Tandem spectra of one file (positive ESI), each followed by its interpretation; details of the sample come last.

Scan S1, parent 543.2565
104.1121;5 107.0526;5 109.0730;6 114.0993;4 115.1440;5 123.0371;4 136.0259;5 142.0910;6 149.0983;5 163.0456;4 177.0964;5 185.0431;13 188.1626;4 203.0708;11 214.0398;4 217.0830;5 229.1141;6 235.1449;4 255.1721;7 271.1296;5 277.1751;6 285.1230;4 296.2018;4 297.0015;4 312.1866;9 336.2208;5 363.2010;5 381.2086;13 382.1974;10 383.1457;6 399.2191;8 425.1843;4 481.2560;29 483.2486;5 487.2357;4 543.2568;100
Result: Assigned ions: 481.2560 C27H38NaO6+, 381.2086 C24H29O4+. Best ion formula, uncertain: C28H40NaO9+. RT 4.8 min.

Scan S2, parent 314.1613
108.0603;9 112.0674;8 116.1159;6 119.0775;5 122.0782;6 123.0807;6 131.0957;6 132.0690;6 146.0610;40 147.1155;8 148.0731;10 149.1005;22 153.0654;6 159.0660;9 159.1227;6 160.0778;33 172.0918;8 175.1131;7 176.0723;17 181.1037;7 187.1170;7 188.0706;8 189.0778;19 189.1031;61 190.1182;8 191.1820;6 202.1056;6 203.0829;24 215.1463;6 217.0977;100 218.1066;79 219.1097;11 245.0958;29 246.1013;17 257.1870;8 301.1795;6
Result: Losses from the precursor: C5H8 to 246.1013. RT 5.0 min.

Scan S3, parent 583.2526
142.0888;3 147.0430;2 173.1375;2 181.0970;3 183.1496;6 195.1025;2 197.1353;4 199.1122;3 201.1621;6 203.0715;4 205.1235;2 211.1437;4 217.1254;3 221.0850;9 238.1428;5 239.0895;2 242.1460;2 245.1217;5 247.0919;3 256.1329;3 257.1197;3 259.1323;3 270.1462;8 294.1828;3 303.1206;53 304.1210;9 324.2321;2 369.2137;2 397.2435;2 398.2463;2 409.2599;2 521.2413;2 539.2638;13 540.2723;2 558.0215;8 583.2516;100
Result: The ion is C30H40NaO10+. Likely class: Prenol lipids. This scan alone may not settle the call. (p = 0.97). RT 5.2 min.

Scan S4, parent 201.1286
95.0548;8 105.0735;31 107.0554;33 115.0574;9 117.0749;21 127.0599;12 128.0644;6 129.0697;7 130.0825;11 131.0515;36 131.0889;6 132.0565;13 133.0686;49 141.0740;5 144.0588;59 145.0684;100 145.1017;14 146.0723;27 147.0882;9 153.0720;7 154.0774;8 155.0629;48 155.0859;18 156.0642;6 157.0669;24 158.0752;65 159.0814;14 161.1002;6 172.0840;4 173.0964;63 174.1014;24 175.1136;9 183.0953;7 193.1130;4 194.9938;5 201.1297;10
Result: By mass alone: 155.0859 C12H11+, 145.1017 C11H13+. RT 5.3 min.

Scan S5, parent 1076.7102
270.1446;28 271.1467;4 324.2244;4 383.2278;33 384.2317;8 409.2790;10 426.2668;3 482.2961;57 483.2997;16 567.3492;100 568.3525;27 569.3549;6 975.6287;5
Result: Best ion formula, uncertain: C53H94N11O12+. RT 5.5 min.

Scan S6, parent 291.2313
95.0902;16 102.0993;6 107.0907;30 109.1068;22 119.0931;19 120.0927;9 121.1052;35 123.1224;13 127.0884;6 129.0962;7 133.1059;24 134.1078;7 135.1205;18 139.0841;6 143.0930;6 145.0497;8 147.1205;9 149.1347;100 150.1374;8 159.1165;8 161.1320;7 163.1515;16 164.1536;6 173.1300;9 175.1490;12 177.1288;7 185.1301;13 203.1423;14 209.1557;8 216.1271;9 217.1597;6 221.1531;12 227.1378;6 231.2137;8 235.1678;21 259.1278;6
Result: Assigned ions: 209.1557 C13H21O2+, 175.1490 C13H19+. The ion is C19H31O2+. Some main peaks are unassigned, so the spectrum may be mixed. RT 5.5 min.

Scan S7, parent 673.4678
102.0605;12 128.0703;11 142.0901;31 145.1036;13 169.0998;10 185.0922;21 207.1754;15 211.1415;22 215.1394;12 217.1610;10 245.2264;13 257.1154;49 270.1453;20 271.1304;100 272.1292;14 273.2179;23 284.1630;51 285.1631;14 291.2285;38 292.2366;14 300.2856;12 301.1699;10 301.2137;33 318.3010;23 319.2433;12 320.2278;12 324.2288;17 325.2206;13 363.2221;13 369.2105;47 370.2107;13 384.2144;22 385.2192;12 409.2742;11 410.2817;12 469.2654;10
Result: The ion is C40H65O8+. This scan alone may not settle the call. RT 5.5 min.

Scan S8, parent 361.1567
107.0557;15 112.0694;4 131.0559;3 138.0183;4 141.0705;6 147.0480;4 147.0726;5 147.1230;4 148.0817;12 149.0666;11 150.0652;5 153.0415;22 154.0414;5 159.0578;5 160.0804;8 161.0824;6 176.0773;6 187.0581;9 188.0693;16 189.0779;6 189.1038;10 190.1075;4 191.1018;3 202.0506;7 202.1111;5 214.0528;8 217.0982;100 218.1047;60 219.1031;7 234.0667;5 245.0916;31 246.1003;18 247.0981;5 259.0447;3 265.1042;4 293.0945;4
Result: Fragments: 217.0982 C12H13N2O2+, 189.1038 C11H13N2O+, 187.0581 C12H11S+. Likely Fusaperazine E, CSC1C(=O)N(C)C(=Cc2ccc(OCC=C(C)C)cc2)C(=O)N1C (C19H24N2O3S, [M+H]+). Likely class: Carboxylic acids and derivatives. (p = 0.81). RT 5.7 min.
Ranked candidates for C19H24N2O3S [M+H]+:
Fusaperazine E, CSC1C(=O)N(C)C(=Cc2ccc(OCC=C(C)C)cc2)C(=O)N1C (0.81)
other (0.19)

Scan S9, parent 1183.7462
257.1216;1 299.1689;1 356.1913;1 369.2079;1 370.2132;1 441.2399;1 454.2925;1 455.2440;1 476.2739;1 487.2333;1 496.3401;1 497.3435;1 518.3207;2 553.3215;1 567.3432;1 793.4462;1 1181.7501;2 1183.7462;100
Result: Best ion formula, uncertain: C57H100N12NaO13+. This ion alone may not settle the call. (p = 0.51). RT 6.0 min.

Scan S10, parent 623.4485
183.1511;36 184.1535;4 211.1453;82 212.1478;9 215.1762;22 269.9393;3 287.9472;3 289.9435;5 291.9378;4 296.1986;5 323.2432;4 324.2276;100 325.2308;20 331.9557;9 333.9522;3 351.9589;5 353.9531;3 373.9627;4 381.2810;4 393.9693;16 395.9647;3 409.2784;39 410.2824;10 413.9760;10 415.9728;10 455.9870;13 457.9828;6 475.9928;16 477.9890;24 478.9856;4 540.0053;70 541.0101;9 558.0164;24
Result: [M+H]+ of C32H58N6O6; a weak lead is CCC(C)C(NC(=O)C1CCCN1)C(=O)NC(CC(C)C)C(=O)NC(C)(C)C(=O)N1CCCC1C(=O)NC(CO)CC(C)C or something close to it. (p = 0.50). RT 6.0 min.
Ranked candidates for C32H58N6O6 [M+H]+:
CCC(C)C(NC(=O)C1CCCN1)C(=O)NC(CC(C)C)C(=O)NC(C)(C)C(=O)N1CCCC1C(=O)NC(CO)CC(C)C (0.20)
other (0.80)

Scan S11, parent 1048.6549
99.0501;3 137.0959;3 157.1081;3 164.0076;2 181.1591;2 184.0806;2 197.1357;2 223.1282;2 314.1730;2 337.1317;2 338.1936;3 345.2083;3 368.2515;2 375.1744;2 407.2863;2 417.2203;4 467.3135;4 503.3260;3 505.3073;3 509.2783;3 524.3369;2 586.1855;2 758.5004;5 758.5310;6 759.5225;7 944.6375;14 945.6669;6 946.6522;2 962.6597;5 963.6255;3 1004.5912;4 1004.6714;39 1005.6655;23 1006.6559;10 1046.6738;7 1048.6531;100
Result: Losses from the precursor: C2H2O to 1006.6559, CO2 to 1004.6714, C3H2O3 to 962.6597. RT 6.8 min.

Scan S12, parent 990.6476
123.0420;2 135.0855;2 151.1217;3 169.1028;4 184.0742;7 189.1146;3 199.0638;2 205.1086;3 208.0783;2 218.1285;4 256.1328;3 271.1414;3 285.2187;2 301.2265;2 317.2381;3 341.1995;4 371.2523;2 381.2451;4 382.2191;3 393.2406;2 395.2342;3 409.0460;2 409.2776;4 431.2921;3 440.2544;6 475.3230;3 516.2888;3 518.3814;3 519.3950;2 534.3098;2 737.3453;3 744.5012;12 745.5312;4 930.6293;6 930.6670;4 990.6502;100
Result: Losses from the precursor: C2H4O2 to 930.6293. By mass alone: 169.1028 C13H13+. RT 6.9 min.

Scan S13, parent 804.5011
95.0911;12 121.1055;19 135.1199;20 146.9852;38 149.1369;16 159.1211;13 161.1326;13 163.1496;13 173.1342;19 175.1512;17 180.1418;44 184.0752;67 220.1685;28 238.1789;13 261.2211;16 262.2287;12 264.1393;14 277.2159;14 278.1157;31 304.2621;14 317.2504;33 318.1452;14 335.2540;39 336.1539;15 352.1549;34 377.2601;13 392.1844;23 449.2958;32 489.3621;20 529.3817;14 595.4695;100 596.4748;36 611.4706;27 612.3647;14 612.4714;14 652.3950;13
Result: By mass alone: 173.1342 C13H17+, 163.1496 C12H19+. RT 6.9 min.

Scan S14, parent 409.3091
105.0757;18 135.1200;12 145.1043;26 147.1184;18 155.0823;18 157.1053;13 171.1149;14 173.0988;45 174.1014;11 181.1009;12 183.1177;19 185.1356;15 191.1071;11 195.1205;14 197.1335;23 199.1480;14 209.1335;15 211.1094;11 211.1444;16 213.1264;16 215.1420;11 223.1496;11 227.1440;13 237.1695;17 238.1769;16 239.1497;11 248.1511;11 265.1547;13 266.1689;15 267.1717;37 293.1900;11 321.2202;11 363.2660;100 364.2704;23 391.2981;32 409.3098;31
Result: Best ion formula, uncertain: C28H41O2+. This scan alone may not settle the call. RT 7.1 min.

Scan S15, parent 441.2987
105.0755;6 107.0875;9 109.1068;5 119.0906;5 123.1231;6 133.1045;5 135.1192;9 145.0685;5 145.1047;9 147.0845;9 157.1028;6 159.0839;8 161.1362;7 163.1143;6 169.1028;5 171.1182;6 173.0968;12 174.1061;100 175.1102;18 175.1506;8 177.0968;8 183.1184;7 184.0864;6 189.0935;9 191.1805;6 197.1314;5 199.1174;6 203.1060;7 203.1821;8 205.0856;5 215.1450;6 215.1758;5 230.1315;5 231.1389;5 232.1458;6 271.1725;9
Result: Best ion formula, uncertain: C28H41O4+. This scan alone may not settle the call. Some main peaks are unassigned, so the spectrum may be mixed. RT 7.4 min.

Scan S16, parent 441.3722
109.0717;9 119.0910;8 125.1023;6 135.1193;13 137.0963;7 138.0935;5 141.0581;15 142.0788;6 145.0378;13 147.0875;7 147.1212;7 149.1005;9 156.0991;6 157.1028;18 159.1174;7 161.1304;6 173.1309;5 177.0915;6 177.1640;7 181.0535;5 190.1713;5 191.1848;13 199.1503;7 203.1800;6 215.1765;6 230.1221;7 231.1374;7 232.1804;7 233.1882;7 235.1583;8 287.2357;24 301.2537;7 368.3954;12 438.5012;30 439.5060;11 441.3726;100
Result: Fragment formulas: 157.1028 C12H13+, 137.0963 C9H13O+. Best ion formula, uncertain: C30H49O2+. RT 8.2 min.

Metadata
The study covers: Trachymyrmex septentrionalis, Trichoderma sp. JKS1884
Mass spectrometer: maXis
Extract: dichloromethane:methanol 2:1
Time: day 4
Material: fungus garden
Treatment: Trichoderma sp. JKS1884
Project: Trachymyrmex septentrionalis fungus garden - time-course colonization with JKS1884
